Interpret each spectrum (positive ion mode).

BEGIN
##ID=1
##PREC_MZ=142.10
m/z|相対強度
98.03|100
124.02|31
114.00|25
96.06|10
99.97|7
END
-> Ion formula probably C6H12N3O+. This scan alone may not settle the call. tR 836 s. Collision energy 35.

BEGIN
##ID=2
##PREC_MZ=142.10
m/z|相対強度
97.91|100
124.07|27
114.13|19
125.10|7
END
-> Ion formula probably C6H12N3O+. This scan alone may not settle the call. tR 837 s. Collision energy 35.

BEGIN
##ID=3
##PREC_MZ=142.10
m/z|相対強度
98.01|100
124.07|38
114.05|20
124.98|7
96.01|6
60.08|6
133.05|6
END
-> Ion formula probably C6H12N3O+. This scan alone may not settle the call. tR 841 s. Collision energy 35.

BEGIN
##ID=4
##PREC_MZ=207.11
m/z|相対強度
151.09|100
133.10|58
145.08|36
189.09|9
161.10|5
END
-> Ion formula probably C11H15N2O2+. This ion alone may not settle the call. tR 843 s. Collision energy 35.

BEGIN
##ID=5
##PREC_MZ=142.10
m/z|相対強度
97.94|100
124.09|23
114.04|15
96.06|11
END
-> Ion formula probably C6H12N3O+. This scan alone may not settle the call. tR 843 s. Collision energy 35.

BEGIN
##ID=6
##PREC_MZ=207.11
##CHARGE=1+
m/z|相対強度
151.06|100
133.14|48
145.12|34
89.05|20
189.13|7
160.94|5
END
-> Ion formula probably C11H15N2O2+. This ion alone may not settle the call. tR 844 s. Collision energy 35.

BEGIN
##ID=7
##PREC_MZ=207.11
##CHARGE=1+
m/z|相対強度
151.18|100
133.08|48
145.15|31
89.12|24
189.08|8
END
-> Ion formula probably C11H15N2O2+. This ion alone may not settle the call. tR 846 s. Collision energy 35.

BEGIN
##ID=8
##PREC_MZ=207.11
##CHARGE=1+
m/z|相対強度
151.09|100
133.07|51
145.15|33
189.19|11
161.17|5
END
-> The ion is C11H15N2O2+. This ion alone may not settle the call. tR 849 s. Collision energy 35.

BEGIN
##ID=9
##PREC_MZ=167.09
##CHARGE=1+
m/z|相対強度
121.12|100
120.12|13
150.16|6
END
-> Ion formula probably C9H12NO2+. The selected precursor is its M+1 isotope peak. tR 850 s. Collision energy 35.

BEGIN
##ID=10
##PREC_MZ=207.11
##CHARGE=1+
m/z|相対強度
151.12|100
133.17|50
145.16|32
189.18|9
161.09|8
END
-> Tentatively Phenylalanine, NC(Cc1ccccc1)C(=O)O (C9H11NO2, [M+CH3CN+H]+). This ion alone may not settle the call. Estimated probability 0.53. tR 851 s. Collision energy 35.

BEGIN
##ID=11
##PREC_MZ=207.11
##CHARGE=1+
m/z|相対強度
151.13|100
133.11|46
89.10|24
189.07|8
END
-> Ion formula probably C11H15N2O2+. This ion alone may not settle the call. tR 853 s. Collision energy 35.

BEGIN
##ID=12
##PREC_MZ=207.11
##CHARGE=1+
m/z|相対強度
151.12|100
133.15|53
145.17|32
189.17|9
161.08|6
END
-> Ion formula probably C11H15N2O2+. This ion alone may not settle the call. Estimated probability 0.84. tR 856 s. Collision energy 35.

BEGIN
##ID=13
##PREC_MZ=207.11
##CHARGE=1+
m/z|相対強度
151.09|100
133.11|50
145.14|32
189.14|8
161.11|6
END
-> The ion is C11H15N2O2+. This ion alone may not settle the call. tR 858 s. Collision energy 35.

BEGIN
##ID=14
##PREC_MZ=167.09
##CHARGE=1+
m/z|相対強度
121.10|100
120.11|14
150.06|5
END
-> Ion formula probably C9H12NO2+. The selected precursor is its M+1 isotope peak. tR 858 s. Collision energy 35.

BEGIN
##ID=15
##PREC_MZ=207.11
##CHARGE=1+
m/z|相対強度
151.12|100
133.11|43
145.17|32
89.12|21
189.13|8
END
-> Ion formula probably C11H15N2O2+. This ion alone may not settle the call. tR 859 s. Collision energy 35.

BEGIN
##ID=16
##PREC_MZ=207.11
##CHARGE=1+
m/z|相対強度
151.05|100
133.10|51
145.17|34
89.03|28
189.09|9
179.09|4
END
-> Ion formula probably C11H15N2O2+. This ion alone may not settle the call. tR 861 s. Collision energy 35.

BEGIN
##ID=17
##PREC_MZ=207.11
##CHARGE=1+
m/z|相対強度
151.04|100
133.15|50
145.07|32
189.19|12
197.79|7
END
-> Ion formula probably C11H15N2O2+. This ion alone may not settle the call. tR 864 s. Collision energy 35.

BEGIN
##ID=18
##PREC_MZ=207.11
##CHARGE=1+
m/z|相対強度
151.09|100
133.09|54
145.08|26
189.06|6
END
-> The ion is C11H15N2O2+. This ion alone may not settle the call. tR 866 s. Collision energy 35.

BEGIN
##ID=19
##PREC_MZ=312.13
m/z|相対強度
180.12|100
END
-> Ion formula probably C12H18N5O5+. This scan alone may not settle the call. tR 868 s. Collision energy 35.

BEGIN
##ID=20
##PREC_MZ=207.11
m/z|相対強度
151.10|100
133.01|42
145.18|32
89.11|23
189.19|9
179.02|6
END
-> The ion is C11H15N2O2+. This ion alone may not settle the call. tR 868 s. Collision energy 35.

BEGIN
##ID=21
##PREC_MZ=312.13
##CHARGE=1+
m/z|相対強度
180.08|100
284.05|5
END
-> Ion formula probably C12H18N5O5+. This scan alone may not settle the call. Estimated probability 0.88. tR 870 s. Collision energy 35.
Candidates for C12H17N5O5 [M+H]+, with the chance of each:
N2,N2-Dimethylguanosine, CN(C)c1nc2c(ncn2C2OC(CO)C(O)C2O)c(=O)[nH]1 (0.26)
OCCNc1ncnc2c1ncn2C1OC(CO)C(O)C1O (0.04)
CCNc1nc2c(ncn2C2OC(CO)C(O)C2O)c(=O)[nH]1 (0.03)
not listed (0.67)

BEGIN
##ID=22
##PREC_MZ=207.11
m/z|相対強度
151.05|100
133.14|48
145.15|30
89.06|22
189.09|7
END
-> Ion formula probably C11H15N2O2+. This ion alone may not settle the call. tR 870 s. Collision energy 35.

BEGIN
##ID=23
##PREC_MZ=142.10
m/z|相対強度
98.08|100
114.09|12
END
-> Ion formula probably C6H12N3O+. This scan alone may not settle the call. tR 871 s. Collision energy 35.

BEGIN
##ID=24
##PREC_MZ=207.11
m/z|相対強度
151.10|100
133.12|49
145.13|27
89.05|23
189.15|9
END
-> Ion formula probably C11H15N2O2+. This ion alone may not settle the call. Estimated probability 0.69. tR 872 s. Collision energy 35.

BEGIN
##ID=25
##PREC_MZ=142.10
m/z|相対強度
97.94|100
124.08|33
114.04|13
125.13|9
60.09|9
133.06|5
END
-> Ion formula probably C6H12N3O+. This scan alone may not settle the call. tR 873 s. Collision energy 35.

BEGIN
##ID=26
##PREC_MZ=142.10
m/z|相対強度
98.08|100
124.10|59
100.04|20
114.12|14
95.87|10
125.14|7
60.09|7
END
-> Ion formula probably C6H12N3O+. This scan alone may not settle the call. tR 875 s. Collision energy 35.

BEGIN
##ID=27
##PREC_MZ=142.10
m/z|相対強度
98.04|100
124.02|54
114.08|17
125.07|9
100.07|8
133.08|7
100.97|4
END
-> Ion formula probably C6H12N3O+. This scan alone may not settle the call. tR 877 s. Collision energy 35.

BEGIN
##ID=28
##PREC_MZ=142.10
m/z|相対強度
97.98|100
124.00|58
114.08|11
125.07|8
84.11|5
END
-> Ion formula probably C6H12N3O+. This scan alone may not settle the call. tR 879 s. Collision energy 35.

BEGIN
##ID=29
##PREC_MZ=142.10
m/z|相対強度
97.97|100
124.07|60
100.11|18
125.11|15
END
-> Ion formula probably C6H12N3O+. This scan alone may not settle the call. tR 880 s. Collision energy 35.

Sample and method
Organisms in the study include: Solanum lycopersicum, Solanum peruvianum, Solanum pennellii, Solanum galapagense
Instrument: LTQ-FT (Thermo Fisher Scientific)
Sample: cultivar: Furikoma; organism: Solanum lycopersicum; tissue: fruit
Title: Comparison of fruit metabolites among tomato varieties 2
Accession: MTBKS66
